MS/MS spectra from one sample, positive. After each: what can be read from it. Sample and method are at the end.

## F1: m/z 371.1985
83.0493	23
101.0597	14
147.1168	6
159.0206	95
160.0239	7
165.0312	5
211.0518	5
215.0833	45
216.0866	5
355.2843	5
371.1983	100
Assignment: Likely formula C19H31O5P ([M+H]+, ion C19H32O5P+). Confidence 0.77. RT 368 s.
Peaks: 83.0493 C5H7O+; 101.0597 C5H9O2+; 147.1168 C11H15+; 159.0206 C6H8O3P+; 165.0312 C5H10O4P+; 211.0518 C10H12O3P+ (loss of C9H20O2); 215.0833 C10H16O3P+ (loss of C9H16O2); 371.1983 C19H32O5P+ (precursor)
Candidates for C19H31O5P [M+H]+, with the chance of each: CC(C)(C)c1ccc(OP2OCC(CO)(CO)CO2)c(C(C)(C)C)c1 (in silico): 0.20; none of these: 0.80

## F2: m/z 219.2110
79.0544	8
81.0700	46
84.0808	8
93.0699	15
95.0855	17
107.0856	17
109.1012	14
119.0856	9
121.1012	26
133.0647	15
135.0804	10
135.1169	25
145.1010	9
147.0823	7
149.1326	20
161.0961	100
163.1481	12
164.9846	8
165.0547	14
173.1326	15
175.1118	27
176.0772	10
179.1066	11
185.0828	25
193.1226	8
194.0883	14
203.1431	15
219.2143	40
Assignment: Best ion formula, uncertain: C16H27+. RT 367 s.

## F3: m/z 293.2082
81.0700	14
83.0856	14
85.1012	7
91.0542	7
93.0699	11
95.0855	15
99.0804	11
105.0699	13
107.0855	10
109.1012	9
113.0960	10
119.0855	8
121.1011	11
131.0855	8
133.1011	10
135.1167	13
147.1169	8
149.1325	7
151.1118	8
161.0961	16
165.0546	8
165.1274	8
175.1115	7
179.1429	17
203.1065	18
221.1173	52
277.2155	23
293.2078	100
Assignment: Ion formula C16H30NaO3+; adduct and structure open. Another ion of the same compound would help confirm this. Confidence 0.93. RT 366 s.
Peaks: 81.0700 C6H9+; 83.0856 C6H11+; 85.1012 C6H13+; 91.0542 C7H7+; 93.0699 C7H9+; 95.0855 C7H11+ (loss of C9H19NaO3); 99.0804 C6H11O+ (loss of C10H19NaO2); 105.0699 C8H9+ (loss of C8H21NaO3); 107.0855 C8H11+ (loss of C8H19NaO3); 109.1012 C8H13+ (loss of C8H17NaO3); 113.0960 C7H13O+ (loss of C9H17NaO2); 119.0855 C9H11+ (loss of C7H19NaO3); 131.0855 C10H11+ (loss of C6H19NaO3); 133.1011 C10H13+ (loss of C6H17NaO3); 147.1169 C11H15+ (loss of C5H15NaO3); 149.1325 C11H17+ (loss of C5H13NaO3); 151.1118 C10H15O+ (loss of C6H15NaO2); 165.1274 C11H17O+ (loss of C5H13NaO2); 179.1429 C12H19O+ (loss of C4H11NaO2); 293.2078 C16H30NaO3+ (precursor)

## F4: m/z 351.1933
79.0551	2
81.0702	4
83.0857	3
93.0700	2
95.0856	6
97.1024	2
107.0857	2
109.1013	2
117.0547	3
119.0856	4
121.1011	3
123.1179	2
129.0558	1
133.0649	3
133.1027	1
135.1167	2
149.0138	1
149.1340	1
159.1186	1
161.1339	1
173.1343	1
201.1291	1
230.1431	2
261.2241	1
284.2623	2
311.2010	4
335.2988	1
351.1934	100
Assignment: Likely formula C21H28O3 ([M+Na]+, ion C21H28NaO3+). Confidence 0.72. RT 367 s.
Peaks: 79.0551 C6H7+; 81.0702 C6H9+; 83.0857 C6H11+; 93.0700 C7H9+; 95.0856 C7H11+; 107.0857 C8H11+; 109.1013 C8H13+; 117.0547 C5H9O3+; 119.0856 C9H11+; 133.0649 C9H9O+; 311.2010 C21H27O2+ (loss of HNaO); 351.1934 C21H28NaO3+ (precursor)

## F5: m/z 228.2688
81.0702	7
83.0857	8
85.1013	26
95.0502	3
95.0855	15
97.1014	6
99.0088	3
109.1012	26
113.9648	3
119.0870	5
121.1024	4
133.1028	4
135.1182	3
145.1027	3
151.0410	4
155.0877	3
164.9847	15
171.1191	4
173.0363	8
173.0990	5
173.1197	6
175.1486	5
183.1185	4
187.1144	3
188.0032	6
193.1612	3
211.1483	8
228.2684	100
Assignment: Ion formula C15H34N+; adduct and structure open. RT 364 s.

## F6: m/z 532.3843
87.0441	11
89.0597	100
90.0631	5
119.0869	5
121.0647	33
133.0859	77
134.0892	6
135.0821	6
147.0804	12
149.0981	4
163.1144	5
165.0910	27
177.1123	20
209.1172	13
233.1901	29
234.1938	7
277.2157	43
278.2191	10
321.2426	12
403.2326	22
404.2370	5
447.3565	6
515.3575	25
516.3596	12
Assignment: [M+NH4]+ of C28H50O8, probably CC(C)(C)CC(C)(C)c1ccc(OCCOCCOCCOCCOCCOCCOCCO)cc1. Class: Benzene and substituted derivatives. Confidence 0.75. RT 366 s.
Peaks: 87.0441 C4H7O2+; 121.0647 C8H9O+; 147.0804 C10H11O+; 165.0910 C10H13O2+; 209.1172 C12H17O3+; 233.1901 C16H25O+ (*CCOc1ccc(C(C)(C)CC(C)(C)C)cc1); 277.2157 C18H29O2+ (*CCOCCOc1ccc(C(C)(C)CC(C)(C)C)cc1); 403.2326 C20H35O8+ (*c1ccc(OCCOCCOCCOCCOCCOCCOCCO)cc1); 515.3575 C28H51O8+ (loss of NH3)
Candidates for C28H50O8 [M+NH4]+, with the chance of each: CC(C)(C)CC(C)(C)c1ccc(OCCOCCOCCOCCOCCOCCOCCO)cc1: 0.75; none of these: 0.25

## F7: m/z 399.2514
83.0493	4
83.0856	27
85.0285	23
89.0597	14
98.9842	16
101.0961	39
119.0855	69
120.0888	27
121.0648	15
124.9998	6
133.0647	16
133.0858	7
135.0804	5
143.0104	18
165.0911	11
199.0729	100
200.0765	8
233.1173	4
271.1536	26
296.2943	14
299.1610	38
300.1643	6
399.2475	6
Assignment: [M+H]+ of C18H39O7P, probably Tri(butoxyethyl)phosphate, CCCCOCCOP(=O)(OCCOCCCC)OCCOCCCC. Confidence 0.87. RT 368 s.
Peaks: 83.0493 C5H7O+; 83.0856 C6H11+; 85.0285 C4H5O2+; 89.0597 C4H9O2+; 98.9842 H4O4P+; 101.0961 C6H13O+ (*CCOCCCC); 119.0855 C9H11+; 121.0648 C8H9O+; 124.9998 C2H6O4P+; 133.0647 C9H9O+; 133.0858 C6H13O3+; 135.0804 C9H11O+; 143.0104 C2H8O5P+; 165.0911 C10H13O2+; 199.0729 C6H16O5P+; 299.1610 C12H28O6P+ (*OP(=O)(OCCOCCCC)OCCOCCCC); 399.2475 C18H40O7P+ (precursor)
Candidates for C18H39O7P [M+H]+, with the chance of each: Tri(butoxyethyl)phosphate, CCCCOCCOP(=O)(OCCOCCCC)OCCOCCCC: 0.87; none of these: 0.13

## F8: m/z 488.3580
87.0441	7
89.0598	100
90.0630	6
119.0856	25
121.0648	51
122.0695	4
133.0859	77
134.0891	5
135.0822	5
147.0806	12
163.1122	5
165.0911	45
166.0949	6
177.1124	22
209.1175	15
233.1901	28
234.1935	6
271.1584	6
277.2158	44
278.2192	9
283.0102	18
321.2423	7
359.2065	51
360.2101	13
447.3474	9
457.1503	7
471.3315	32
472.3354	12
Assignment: [M+NH4]+ of C26H46O7, probably CC(C)(C)CC(C)(C)c1ccc(OCCOCCOCCOCCOCCOCCO)cc1. Class: Benzene and substituted derivatives. Confidence 0.76. RT 367 s.
Peaks: 87.0441 C4H7O2+; 119.0856 C9H11+; 121.0648 C8H9O+; 147.0806 C10H11O+; 163.1122 C11H15O+; 165.0911 C10H13O2+; 209.1175 C12H17O3+; 233.1901 C16H25O+ (*CCOc1ccc(C(C)(C)CC(C)(C)C)cc1); 359.2065 C18H31O7+ (*c1ccc(OCCOCCOCCOCCOCCOCCO)cc1); 471.3315 C26H47O7+ (loss of NH3)
Candidates for C26H46O7 [M+NH4]+, with the chance of each: CC(C)(C)CC(C)(C)c1ccc(OCCOCCOCCOCCOCCOCCO)cc1: 0.76; none of these: 0.24

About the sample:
Listed for the study as a whole: Homo sapiens, Propionibacterium acnes
Mass spectrometer: Q Exactive
Preparation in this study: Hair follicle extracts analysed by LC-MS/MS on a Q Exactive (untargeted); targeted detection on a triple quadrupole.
Study: hair follicles propimycin detection
Tags: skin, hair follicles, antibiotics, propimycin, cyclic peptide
